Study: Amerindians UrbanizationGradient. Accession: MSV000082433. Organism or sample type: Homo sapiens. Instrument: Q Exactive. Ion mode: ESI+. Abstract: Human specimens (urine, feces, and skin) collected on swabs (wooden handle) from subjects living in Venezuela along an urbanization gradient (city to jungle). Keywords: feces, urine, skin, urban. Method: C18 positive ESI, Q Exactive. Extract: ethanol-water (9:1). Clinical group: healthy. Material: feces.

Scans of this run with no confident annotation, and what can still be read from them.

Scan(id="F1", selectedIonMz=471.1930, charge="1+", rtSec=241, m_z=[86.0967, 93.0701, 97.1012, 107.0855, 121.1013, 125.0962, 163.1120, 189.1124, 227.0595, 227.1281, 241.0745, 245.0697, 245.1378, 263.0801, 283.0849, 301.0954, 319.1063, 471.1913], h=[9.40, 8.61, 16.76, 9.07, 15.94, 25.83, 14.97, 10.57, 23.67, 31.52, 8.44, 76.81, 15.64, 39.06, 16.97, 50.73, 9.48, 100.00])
Fragments with one fitting formula: 107.0855 C8H11+, 97.1012 C7H13+, 93.0701 C7H9+, 86.0967 C5H12N+. Formula: undetermined. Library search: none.

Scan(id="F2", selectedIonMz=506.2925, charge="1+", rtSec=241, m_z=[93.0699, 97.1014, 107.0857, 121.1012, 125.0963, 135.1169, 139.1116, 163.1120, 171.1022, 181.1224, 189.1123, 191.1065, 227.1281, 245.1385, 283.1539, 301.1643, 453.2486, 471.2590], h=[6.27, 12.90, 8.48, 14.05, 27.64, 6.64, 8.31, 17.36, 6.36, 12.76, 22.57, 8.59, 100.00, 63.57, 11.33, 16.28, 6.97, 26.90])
Tentative composition C24H44NO10+.

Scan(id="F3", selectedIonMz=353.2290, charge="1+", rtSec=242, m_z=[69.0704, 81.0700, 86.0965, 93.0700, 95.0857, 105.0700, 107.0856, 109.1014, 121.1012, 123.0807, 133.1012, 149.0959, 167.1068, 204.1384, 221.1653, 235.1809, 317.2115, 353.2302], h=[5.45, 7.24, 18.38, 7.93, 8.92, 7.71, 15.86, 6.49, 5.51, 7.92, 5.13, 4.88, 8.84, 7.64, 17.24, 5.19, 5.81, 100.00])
Fragments with one fitting formula: 109.1014 C8H13+, 107.0856 C8H11+, 105.0700 C8H9+, 95.0857 C7H11+, 93.0700 C7H9+, 86.0965 C5H12N+, 81.0700 C6H9+, 69.0704 C5H9+. Often a marker: 86.0965 (leucine or isoleucine immonium); isomers are possible. Tentative formulas, best first: C15H33N2O7+, score 0.21. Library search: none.

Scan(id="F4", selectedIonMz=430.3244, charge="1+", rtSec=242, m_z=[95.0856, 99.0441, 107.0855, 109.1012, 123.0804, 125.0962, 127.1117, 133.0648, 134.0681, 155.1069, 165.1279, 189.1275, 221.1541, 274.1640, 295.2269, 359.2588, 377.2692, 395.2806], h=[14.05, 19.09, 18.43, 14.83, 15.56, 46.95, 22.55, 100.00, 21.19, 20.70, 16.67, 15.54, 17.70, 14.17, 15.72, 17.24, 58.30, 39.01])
Fragments with one fitting formula: 165.1279 C11H17O+, 109.1012 C8H13+, 107.0855 C8H11+, 95.0856 C7H11+. Formula: undetermined. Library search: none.

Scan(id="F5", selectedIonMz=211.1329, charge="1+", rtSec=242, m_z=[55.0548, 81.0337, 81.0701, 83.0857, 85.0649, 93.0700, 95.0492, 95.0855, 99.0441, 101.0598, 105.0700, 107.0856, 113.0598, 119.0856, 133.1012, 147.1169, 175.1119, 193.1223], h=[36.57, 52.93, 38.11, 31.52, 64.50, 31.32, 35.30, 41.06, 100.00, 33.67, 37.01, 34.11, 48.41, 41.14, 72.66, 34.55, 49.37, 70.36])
Precursor loses H2O to 193.1223, 2 H2O to 175.1119, CH2O2 + H2O to 147.1169. Fragments with one fitting formula: 147.1169 C11H15+, 133.1012 C10H13+, 119.0856 C9H11+, 105.0700 C8H9+, 95.0855 C7H11+, 81.0701 C6H9+, 81.0337 C5H5O+, 55.0548 C4H7+. Formula: undetermined. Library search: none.

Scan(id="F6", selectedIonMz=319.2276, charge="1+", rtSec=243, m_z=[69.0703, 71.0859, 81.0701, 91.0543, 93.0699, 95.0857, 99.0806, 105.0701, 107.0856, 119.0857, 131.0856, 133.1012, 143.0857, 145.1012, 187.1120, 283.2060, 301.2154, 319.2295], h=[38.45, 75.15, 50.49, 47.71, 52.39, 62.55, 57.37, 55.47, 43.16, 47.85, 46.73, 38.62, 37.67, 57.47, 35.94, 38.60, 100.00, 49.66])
Precursor loses 2 H2O to 283.2060. Fragments with one fitting formula: 145.1012 C11H13+, 119.0857 C9H11+, 105.0701 C8H9+, 95.0857 C7H11+, 93.0699 C7H9+, 91.0543 C7H7+, 81.0701 C6H9+, 71.0859 C5H11+. Often a marker: 91.0543 (benzyl or tropylium); isomers are possible. Formula: undetermined. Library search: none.

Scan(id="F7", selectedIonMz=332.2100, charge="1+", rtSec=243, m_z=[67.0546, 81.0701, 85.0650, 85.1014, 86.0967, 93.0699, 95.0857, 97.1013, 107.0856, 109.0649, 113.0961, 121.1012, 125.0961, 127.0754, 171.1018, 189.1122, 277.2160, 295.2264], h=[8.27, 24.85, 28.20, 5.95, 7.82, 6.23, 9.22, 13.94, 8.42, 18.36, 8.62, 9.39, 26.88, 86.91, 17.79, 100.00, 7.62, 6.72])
Fragments with one fitting formula: 107.0856 C8H11+, 97.1013 C7H13+, 95.0857 C7H11+, 93.0699 C7H9+, 86.0967 C5H12N+, 85.0650 C5H9O+, 81.0701 C6H9+, 67.0546 C5H7+. Formula: undetermined. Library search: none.

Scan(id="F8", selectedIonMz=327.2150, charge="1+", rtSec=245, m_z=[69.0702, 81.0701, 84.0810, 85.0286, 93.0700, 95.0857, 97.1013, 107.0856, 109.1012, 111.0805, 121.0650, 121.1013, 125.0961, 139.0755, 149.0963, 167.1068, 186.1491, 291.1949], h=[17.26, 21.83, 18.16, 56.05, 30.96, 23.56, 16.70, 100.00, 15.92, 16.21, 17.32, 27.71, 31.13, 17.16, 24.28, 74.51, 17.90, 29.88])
Precursor loses 2 H2O to 291.1949. Fragments with one fitting formula: 121.0650 C8H9O+, 107.0856 C8H11+, 95.0857 C7H11+, 93.0700 C7H9+, 85.0286 C4H5O2+, 84.0810 C5H10N+, 81.0701 C6H9+, 69.0702 C5H9+. Often a marker: 84.0810 (lysine or pipecolate immonium); isomers are possible. Formula: undetermined. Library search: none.

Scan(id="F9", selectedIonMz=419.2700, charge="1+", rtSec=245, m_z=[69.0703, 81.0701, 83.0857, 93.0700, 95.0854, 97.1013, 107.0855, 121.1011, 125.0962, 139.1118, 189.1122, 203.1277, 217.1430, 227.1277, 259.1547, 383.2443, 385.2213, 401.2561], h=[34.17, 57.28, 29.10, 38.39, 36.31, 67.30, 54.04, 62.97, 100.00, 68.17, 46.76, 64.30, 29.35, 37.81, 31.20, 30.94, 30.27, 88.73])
Fragments with one fitting formula: 107.0855 C8H11+, 97.1013 C7H13+, 95.0854 C7H11+, 93.0700 C7H9+, 83.0857 C6H11+, 81.0701 C6H9+, 69.0703 C5H9+. Formula: undetermined. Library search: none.

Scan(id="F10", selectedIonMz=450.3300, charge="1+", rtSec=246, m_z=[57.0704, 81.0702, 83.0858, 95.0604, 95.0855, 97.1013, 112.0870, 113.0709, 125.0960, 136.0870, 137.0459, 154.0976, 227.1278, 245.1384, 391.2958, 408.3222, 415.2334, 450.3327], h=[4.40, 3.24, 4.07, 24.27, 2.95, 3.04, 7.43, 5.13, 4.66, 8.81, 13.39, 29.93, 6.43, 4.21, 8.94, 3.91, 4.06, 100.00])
Tentative composition C25H44N3O4+.

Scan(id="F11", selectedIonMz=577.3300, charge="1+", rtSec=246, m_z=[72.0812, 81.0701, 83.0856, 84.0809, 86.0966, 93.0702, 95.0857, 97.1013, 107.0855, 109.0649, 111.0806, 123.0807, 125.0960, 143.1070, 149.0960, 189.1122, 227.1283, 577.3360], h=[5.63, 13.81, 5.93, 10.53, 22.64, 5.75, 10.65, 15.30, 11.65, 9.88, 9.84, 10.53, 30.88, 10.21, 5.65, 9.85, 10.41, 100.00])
Fragments with one fitting formula: 143.1070 C8H15O2+, 107.0855 C8H11+, 97.1013 C7H13+, 95.0857 C7H11+, 86.0966 C5H12N+, 84.0809 C5H10N+, 83.0856 C6H11+, 81.0701 C6H9+. Often a marker: 86.0966 (leucine or isoleucine immonium), 84.0809 (lysine or pipecolate immonium); isomers are possible. Tentative formulas, best first: C31H49N2O6S+, score 0.20. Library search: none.

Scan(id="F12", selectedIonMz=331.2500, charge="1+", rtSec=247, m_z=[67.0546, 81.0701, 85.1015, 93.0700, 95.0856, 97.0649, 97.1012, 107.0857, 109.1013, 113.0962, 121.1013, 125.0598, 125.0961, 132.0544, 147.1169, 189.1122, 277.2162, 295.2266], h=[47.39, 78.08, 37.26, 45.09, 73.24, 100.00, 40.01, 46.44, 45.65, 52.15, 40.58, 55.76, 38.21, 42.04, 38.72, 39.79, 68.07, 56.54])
Fragments with one fitting formula: 109.1013 C8H13+, 107.0857 C8H11+, 97.1012 C7H13+, 95.0856 C7H11+, 93.0700 C7H9+, 85.1015 C6H13+, 81.0701 C6H9+, 67.0546 C5H7+. Formula: undetermined. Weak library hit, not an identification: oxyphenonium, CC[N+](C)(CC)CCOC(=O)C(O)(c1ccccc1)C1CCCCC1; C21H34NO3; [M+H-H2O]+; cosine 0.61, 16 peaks.

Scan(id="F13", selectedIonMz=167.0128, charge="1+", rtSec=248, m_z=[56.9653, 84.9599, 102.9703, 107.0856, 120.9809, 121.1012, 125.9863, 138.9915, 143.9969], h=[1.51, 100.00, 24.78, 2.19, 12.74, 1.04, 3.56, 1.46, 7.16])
Reads as calcium adduct ion (CaC5H7N2O2+).

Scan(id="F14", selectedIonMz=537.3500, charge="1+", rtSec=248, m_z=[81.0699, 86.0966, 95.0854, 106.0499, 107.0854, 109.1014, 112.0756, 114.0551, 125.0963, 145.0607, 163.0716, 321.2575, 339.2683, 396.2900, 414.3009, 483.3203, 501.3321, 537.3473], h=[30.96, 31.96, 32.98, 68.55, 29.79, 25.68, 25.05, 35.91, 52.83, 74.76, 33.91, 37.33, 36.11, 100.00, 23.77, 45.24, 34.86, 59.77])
Precursor loses 3 H2O to 483.3203. Fragments with one fitting formula: 145.0607 C5H9N2O3+, 114.0551 C5H8NO2+, 109.1014 C8H13+, 107.0854 C8H11+, 106.0499 C3H8NO3+, 95.0854 C7H11+, 86.0966 C5H12N+, 81.0699 C6H9+. Often a marker: 86.0966 (leucine or isoleucine immonium); isomers are possible. Formula: undetermined. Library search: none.

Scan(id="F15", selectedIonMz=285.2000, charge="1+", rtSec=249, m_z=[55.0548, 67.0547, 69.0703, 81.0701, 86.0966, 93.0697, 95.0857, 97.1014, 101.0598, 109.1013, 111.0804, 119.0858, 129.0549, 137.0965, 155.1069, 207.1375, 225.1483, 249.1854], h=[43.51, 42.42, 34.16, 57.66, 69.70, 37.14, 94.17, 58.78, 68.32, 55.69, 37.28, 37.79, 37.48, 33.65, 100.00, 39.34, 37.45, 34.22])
Fragments with one fitting formula: 109.1013 C8H13+, 97.1014 C7H13+, 95.0857 C7H11+, 93.0697 C7H9+, 86.0966 C5H12N+, 81.0701 C6H9+, 67.0547 C5H7+, 55.0548 C4H7+. Often a marker: 86.0966 (leucine or isoleucine immonium); isomers are possible. Formula: undetermined. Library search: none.

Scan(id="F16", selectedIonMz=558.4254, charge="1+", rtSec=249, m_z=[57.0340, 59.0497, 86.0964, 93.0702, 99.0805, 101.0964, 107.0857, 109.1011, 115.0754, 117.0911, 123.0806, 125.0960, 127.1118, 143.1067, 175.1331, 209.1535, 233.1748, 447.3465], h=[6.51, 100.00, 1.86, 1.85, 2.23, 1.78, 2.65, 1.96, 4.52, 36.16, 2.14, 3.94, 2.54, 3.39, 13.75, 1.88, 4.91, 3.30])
Fragments with one fitting formula: 59.0497 C3H7O+, 57.0340 C3H5O+. Tentative formulas, best first: C33H56N3O4+, score 0.16. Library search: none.

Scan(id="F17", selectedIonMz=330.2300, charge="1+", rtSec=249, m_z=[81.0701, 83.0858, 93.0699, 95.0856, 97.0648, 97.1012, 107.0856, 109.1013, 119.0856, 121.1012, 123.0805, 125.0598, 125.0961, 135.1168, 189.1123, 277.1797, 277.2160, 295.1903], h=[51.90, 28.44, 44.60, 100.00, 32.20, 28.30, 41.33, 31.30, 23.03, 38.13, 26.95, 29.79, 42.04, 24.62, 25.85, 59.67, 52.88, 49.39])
Fragments with one fitting formula: 135.1168 C10H15+, 109.1013 C8H13+, 107.0856 C8H11+, 97.1012 C7H13+, 95.0856 C7H11+, 93.0699 C7H9+, 83.0858 C6H11+, 81.0701 C6H9+. Formula: undetermined. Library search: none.

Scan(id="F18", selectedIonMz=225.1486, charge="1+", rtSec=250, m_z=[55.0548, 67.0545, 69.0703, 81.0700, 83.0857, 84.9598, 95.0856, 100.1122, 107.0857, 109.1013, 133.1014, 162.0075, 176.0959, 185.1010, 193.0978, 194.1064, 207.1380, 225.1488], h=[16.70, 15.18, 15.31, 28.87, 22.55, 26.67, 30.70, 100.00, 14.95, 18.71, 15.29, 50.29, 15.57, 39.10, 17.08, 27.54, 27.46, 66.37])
Precursor loses H2O to 207.1380. Ion C13H21O3+, likely [M+H]+ of C13H20O3; structure open.

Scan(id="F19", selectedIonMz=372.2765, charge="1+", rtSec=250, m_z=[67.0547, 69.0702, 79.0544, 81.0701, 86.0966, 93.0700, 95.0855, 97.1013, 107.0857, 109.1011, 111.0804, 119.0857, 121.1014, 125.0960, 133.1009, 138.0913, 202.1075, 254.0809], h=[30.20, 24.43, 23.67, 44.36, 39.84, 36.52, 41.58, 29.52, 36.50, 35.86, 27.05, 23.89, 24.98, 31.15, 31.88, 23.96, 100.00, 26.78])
Tentative composition C20H38NO5+. A better scan would help confirm this.

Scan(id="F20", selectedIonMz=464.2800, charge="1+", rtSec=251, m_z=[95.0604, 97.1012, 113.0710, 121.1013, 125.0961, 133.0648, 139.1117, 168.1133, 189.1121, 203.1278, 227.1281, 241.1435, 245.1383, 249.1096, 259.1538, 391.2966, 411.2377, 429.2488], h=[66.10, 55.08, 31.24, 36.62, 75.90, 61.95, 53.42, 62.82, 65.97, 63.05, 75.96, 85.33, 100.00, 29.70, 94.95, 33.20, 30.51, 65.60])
Fragments with one fitting formula: 113.0710 C5H9N2O+, 97.1012 C7H13+, 95.0604 C5H7N2+. Formula: undetermined. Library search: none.

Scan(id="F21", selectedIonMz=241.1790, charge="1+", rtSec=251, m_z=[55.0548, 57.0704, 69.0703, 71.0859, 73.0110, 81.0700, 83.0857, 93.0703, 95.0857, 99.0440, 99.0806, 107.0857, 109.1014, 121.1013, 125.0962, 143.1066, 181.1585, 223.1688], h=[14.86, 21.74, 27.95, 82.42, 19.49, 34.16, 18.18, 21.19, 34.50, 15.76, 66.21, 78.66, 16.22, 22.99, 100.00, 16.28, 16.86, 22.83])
Precursor loses H2O to 223.1688, C2H4O2 to 181.1585. Fragments with one fitting formula: 107.0857 C8H11+, 95.0857 C7H11+, 93.0703 C7H9+, 83.0857 C6H11+, 81.0700 C6H9+, 71.0859 C5H11+, 69.0703 C5H9+, 57.0704 C4H9+. Formula: undetermined. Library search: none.

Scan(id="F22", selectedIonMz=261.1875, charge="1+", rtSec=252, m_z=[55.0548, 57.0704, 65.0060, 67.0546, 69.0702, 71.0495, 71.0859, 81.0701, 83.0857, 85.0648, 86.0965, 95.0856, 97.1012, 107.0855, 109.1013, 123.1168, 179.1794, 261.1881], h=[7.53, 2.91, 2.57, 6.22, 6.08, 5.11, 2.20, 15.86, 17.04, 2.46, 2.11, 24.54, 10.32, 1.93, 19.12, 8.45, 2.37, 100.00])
Fragments with one fitting formula: 97.1012 C7H13+, 83.0857 C6H11+, 71.0859 C5H11+, 71.0495 C4H7O+, 69.0702 C5H9+, 57.0704 C4H9+, 55.0548 C4H7+. Tentative formulas, best first: C14H29O2S+, score 0.56. Top candidate: [M+H]+ of C14H28O2S. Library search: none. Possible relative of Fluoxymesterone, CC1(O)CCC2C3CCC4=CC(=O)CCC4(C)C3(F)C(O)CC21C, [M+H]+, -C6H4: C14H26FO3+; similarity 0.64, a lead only.

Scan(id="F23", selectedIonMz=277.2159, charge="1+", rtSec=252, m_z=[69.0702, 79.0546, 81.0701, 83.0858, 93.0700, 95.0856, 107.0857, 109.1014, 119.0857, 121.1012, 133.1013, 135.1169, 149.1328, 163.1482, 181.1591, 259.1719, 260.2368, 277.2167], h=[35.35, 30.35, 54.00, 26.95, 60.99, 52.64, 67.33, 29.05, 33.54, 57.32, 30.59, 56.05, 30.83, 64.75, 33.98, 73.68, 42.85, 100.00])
The ion is C18H29O2+. Likely class: Fatty Acyls.

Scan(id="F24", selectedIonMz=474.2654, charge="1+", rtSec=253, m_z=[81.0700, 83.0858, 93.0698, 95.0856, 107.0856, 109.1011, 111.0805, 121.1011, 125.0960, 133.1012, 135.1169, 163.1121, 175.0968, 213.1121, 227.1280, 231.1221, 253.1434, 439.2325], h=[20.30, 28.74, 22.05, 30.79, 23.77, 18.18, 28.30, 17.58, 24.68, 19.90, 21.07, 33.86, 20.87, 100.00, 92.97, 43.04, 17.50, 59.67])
Fragments with one fitting formula: 163.1121 C11H15O+, 135.1169 C10H15+, 133.1012 C10H13+, 107.0856 C8H11+, 95.0856 C7H11+, 93.0698 C7H9+, 83.0858 C6H11+, 81.0700 C6H9+. Tentative formulas, best first: C27H40NO4S+, score 0.10. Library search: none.

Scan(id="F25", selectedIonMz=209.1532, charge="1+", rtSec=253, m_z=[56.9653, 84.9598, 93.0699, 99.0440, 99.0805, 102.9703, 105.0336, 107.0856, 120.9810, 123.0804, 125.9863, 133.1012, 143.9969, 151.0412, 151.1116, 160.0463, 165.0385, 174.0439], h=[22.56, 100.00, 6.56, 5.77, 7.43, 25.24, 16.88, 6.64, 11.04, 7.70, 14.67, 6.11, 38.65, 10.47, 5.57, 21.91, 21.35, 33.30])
Fragments: 123.0804 C8H11O+, 105.0336 C7H5O+, 99.0805 C6H11O+. Tentative composition C13H21O2+. Some main peaks are unassigned, so the spectrum may be mixed.
